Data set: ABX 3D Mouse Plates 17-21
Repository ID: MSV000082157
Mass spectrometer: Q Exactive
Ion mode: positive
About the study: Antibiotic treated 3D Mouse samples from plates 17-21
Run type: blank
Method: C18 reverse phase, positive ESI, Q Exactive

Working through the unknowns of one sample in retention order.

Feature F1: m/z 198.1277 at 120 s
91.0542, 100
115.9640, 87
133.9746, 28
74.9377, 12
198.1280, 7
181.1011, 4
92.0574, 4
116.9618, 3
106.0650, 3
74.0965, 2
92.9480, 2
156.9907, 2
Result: Ion formula C14H16N+; adduct and structure open. Much of the strong signal is not assigned to this ion.

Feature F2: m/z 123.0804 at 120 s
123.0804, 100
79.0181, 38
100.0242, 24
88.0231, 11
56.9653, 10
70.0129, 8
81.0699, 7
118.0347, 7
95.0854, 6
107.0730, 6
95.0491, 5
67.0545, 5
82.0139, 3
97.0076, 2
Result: Likely formula C8H10O ([M+H]+, ion C8H11O+).

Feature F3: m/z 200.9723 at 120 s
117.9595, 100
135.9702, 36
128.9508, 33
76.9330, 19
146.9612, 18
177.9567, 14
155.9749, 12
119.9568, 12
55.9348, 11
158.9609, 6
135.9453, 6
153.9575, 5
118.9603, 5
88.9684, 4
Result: Likely inorganic or metal-containing ion. (p = 0.80)

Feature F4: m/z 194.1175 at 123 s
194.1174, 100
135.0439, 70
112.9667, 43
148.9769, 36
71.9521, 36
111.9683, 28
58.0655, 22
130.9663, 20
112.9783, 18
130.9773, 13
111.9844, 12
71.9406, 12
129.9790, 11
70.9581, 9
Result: Likely formula C11H16NO2 ([M]+, ion C11H16NO2+). Much of the strong signal is not assigned to this ion.

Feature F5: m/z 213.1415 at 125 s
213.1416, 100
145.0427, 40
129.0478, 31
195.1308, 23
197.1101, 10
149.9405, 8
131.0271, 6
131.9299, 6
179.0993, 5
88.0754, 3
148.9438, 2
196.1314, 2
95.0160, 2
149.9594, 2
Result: Mass differences fit H2O to 195.1308. No confident formula. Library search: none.

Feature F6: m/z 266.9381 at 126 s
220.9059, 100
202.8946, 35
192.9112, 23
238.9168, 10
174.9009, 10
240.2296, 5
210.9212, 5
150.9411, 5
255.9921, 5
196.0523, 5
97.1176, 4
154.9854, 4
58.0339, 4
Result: Likely inorganic or metal-containing ion. (p = 0.80)

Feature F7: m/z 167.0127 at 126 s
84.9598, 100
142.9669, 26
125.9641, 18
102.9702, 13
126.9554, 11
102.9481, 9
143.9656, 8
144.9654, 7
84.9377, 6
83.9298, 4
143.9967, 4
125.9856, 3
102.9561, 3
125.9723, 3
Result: Likely inorganic or metal-containing ion. (p = 0.80)

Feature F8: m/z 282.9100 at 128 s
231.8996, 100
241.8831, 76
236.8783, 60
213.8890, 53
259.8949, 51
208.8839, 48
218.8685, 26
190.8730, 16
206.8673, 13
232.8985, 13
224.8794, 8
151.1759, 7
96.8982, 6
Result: Likely inorganic or metal-containing ion. (p = 0.80)

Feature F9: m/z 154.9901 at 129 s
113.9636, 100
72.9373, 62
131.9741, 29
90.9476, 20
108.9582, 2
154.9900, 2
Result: Likely inorganic or metal-containing ion. (p = 0.80)

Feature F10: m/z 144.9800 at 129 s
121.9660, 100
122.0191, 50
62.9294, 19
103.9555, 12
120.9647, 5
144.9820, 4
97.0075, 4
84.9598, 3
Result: Likely inorganic or metal-containing ion. (p = 0.80)

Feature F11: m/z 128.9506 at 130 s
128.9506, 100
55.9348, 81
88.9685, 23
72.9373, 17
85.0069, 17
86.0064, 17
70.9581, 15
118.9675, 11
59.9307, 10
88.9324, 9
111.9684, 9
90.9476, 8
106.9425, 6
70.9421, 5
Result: Likely inorganic or metal-containing ion. (p = 0.80)

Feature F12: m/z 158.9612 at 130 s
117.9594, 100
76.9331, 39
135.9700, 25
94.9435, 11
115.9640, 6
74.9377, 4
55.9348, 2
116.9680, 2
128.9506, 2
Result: Likely inorganic or metal-containing ion. (p = 0.80)

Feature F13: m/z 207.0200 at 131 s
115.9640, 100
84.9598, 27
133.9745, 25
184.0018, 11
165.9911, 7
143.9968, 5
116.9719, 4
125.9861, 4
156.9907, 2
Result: Likely inorganic or metal-containing ion. (p = 0.80)

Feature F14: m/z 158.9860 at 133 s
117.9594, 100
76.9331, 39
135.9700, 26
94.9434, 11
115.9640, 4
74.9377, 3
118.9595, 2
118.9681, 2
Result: Likely inorganic or metal-containing ion. (p = 0.80)

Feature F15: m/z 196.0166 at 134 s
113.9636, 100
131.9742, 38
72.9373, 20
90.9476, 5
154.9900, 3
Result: Likely inorganic or metal-containing ion. (p = 0.80)

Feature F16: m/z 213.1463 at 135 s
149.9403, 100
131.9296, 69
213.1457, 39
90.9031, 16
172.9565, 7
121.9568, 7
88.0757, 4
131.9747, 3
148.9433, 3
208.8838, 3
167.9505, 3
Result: Likely inorganic or metal-containing ion. (p = 0.80)

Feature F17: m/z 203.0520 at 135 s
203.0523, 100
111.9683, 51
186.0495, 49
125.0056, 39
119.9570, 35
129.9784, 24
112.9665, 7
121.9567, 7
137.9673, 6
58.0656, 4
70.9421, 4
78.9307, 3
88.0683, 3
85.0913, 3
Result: Ion formula C12H11OS+; adduct and structure open.

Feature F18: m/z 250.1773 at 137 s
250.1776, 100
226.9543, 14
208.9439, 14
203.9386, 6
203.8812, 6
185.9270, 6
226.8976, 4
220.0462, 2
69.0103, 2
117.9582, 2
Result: Likely inorganic or metal-containing ion. (p = 0.80)

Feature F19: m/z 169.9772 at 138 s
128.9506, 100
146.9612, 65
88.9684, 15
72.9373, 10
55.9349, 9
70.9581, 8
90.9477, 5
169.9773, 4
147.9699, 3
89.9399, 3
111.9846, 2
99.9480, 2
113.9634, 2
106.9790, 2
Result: Likely inorganic or metal-containing ion. (p = 0.80)

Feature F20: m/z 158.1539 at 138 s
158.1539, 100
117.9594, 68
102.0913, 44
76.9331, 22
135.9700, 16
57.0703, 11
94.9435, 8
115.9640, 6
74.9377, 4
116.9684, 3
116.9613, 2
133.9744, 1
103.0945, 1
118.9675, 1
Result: Ion formula probably C9H20NO+.

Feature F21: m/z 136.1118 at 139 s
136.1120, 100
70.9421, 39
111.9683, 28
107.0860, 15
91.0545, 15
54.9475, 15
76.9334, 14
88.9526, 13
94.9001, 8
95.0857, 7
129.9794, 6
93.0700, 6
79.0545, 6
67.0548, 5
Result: Ion formula C9H14N+; adduct and structure open.

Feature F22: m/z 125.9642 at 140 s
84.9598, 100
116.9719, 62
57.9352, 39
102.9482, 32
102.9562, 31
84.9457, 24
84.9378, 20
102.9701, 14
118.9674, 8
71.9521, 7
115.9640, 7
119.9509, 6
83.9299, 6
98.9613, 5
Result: Likely inorganic or metal-containing ion. (p = 0.80)

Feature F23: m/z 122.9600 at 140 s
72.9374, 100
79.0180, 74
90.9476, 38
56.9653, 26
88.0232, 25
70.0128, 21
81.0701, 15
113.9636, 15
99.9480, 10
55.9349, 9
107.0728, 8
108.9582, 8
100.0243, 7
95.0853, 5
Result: Likely inorganic or metal-containing ion. (p = 0.80)

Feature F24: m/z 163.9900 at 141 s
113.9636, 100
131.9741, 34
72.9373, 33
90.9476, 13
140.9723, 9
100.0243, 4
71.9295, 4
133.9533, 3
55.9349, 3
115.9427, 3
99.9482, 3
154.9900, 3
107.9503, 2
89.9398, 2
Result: Likely inorganic or metal-containing ion. (p = 0.80)

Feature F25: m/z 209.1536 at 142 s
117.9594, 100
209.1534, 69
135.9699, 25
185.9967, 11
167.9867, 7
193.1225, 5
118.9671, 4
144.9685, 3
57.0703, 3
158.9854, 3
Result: Ion formula probably C13H21O2+. This ion alone may not settle the call. Much of the strong signal is not assigned to this ion.

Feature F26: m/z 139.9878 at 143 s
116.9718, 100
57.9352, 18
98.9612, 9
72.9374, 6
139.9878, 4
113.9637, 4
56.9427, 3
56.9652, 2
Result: Likely inorganic or metal-containing ion. A better scan would help confirm this. (p = 0.78)

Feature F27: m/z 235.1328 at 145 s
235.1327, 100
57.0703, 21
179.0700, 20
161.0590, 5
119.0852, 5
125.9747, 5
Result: Likely formula C14H18O3 ([M+H]+, ion C14H19O3+). (p = 0.72).
Assigned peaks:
- m/z 57.0703 C4H9+
- m/z 119.0852 C9H11+
- m/z 161.0590 C10H9O2+ loss of C4H10O
- m/z 179.0700 C10H11O3+ loss of C4H8
- m/z 235.1327 C14H19O3+ (precursor)
Possible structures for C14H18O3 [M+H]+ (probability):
- 7-tert-butyl-5,8-dihydroxy-3,4-dihydro-2H-naphthalen-1-one, CC(C)(C)c1cc(O)c2c(c1O)C(=O)CCC2: 0.14
- 3-(3-tert-butyl-4-hydroxy-5-methylphenyl)prop-2-enoic acid, Cc1cc(C=CC(=O)O)cc(C(C)(C)C)c1O: 0.03
- 5-butyl-7-methoxy-2-methyl-1-benzofuran-4-ol, CCCCc1cc(OC)c2oc(C)cc2c1O: 0.03
- something else: 0.80

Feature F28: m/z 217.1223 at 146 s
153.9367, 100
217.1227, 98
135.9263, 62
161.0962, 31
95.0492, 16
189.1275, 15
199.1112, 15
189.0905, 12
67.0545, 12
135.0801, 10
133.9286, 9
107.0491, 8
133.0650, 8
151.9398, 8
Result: Ion formula C14H17O2+; adduct and structure open.

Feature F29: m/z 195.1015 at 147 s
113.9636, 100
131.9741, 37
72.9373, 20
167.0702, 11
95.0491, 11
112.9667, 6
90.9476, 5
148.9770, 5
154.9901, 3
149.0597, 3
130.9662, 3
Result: Ion formula probably C11H15O3+. Much of the strong signal is not assigned to this ion.
